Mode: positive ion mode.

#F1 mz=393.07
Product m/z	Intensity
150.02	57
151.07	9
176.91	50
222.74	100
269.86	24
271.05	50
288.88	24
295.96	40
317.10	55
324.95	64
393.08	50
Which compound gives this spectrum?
Reads as inorganic or metal-containing ion. (p = 0.65). tR 203 s.

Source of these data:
Instrument: maXis
Method: Bruker maXis qTOF, C18, positive ESI, data-dependent MS/MS
Material: HETISINE
Extract: methanol
Run type: standard
Dataset: Pretwick Phytochemical Library (NIH)
